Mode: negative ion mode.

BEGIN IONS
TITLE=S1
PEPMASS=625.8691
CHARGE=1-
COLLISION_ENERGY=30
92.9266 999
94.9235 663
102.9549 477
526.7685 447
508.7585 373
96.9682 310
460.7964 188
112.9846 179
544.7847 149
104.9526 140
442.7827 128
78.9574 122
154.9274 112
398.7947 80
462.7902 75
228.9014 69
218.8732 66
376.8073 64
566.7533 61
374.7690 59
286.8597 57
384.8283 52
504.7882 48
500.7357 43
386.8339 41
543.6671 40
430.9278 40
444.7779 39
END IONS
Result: Reads as inorganic or metal-containing ion. (p = 0.65). RT 1.1 min.

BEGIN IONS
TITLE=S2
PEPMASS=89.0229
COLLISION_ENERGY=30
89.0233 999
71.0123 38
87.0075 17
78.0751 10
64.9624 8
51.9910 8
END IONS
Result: Precursor loses H2O to 71.0123. No formula scored well. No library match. RT 2.3 min.

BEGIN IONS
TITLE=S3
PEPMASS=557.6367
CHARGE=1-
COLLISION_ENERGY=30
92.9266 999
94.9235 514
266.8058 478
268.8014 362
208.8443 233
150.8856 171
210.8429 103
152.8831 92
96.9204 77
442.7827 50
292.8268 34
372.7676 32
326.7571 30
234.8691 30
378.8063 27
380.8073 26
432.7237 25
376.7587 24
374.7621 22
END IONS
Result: Reads as inorganic or metal-containing ion. (p = 0.65). RT 1.1 min.

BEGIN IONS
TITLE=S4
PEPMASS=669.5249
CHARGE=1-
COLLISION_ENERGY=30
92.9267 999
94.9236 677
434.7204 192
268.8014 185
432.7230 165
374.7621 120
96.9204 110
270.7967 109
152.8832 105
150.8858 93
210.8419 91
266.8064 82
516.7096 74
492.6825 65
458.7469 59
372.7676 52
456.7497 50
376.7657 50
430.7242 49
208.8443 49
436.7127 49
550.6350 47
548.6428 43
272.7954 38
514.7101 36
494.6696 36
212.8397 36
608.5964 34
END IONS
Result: Reads as inorganic or metal-containing ion. (p = 0.80). RT 1.2 min.

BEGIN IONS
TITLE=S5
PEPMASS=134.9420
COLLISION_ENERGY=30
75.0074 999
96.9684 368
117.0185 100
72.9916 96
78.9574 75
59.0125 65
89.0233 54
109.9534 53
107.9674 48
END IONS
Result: No formula scored well. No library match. RT 1.3 min.

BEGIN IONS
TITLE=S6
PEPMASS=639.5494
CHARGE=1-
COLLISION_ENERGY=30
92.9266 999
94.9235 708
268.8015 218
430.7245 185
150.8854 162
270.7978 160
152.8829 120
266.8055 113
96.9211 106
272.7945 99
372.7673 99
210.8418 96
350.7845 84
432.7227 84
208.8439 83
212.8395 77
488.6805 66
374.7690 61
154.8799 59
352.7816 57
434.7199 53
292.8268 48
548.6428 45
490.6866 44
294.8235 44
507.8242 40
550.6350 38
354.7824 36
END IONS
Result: Reads as inorganic or metal-containing ion. (p = 0.80). RT 1.2 min.

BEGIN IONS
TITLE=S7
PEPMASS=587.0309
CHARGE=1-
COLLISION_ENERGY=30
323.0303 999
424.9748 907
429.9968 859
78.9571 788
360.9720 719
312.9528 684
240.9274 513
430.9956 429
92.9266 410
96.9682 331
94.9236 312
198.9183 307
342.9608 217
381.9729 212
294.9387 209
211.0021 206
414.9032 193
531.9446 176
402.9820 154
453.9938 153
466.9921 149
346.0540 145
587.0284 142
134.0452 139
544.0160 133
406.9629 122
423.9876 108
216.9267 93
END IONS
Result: [M+Na-2H]- of C15H24N2O17P2; probably Uridine diphosphate glucose, O=c1nc(O)ccn1C1OC(COP(=O)(O)OP(=O)(O)OC2OC(CO)C(O)C(O)C2O)C(O)C1O or a near isomer. Another ion of the same compound would help confirm this. (p = 0.71). RT 1.4 min.
Peak assignments: 96.9682 H2O4P- | 134.0452 C4H8NO4- | 198.9183 C2HO7P2- | 240.9274 C2H4NaO8P2- | 346.0540 C12H15N2O8P-• | 406.9629 C9H10N2NaO11P2- | 414.9032 C4H5N2O17P2- | 587.0284 precursor

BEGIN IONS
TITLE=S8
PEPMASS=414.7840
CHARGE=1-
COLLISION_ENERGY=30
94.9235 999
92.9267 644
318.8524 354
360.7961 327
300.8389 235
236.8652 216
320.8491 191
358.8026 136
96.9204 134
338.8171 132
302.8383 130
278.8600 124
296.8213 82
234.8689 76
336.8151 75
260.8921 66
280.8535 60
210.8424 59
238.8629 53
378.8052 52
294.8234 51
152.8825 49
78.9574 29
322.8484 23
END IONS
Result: Reads as inorganic or metal-containing ion. (p = 0.80). RT 1.1 min.

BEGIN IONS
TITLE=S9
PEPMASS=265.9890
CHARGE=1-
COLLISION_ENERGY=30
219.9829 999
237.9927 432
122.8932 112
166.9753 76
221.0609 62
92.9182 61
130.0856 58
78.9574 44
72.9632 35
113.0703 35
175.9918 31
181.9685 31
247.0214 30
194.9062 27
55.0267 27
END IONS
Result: Reads as inorganic or metal-containing ion. (p = 0.80). RT 2.6 min.

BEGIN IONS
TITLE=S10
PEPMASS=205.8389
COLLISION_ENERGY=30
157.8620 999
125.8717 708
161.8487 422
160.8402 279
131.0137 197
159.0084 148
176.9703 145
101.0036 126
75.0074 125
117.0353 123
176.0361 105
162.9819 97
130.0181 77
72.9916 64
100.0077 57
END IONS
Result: Precursor loses CO2 to 161.8487. No formula scored well. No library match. RT 0.8 min.

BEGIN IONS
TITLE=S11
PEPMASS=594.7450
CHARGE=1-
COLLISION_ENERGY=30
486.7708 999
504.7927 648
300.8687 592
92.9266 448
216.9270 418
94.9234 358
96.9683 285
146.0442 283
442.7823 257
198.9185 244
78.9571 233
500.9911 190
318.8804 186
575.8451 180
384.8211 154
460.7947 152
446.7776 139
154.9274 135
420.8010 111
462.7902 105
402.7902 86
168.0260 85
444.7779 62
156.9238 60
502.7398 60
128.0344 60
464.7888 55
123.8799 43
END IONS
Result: Reads as inorganic or metal-containing ion. (p = 0.65). RT 1.2 min.

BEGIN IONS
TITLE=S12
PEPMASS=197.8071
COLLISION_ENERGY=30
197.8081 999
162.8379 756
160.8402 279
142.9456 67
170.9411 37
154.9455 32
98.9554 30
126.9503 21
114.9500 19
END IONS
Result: Reads as inorganic or metal-containing ion. (p = 0.80). RT 0.8 min.

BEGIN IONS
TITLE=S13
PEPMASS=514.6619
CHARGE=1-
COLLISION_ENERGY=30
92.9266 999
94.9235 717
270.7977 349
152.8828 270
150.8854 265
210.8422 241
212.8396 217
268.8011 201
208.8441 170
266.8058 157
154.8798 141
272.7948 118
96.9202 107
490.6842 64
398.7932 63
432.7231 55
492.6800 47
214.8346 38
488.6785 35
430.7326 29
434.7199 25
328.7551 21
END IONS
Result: Reads as inorganic or metal-containing ion. (p = 0.80). RT 1.2 min.

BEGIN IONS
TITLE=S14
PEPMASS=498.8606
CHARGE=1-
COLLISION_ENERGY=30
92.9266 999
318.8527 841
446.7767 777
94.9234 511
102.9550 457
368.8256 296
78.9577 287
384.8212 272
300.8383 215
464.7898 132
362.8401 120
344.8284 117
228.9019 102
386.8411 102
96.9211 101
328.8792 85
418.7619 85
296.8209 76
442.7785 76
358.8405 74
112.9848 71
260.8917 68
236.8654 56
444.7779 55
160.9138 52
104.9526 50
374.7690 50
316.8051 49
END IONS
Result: Reads as inorganic or metal-containing ion. (p = 0.65). RT 1.1 min.

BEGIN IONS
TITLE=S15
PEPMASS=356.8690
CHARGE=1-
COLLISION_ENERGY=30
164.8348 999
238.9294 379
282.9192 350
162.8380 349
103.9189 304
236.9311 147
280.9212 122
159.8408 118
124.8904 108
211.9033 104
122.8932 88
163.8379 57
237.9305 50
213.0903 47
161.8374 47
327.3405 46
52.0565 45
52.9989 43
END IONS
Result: Reads as inorganic or metal-containing ion. (p = 0.65). RT 3.1 min.

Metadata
Organism: Homo sapiens
Instrument: Agilent 6545 QTOF
This injection: genotype: control (empty vector); material: breast cancer cells; extract: 80% methanol; strain: MDA-MB-231; chromatography: Reversed phase; Agilent InfityLab Poroshell 120 SB-C18 (100 x 2.1mm, 2.7um)
Dataset: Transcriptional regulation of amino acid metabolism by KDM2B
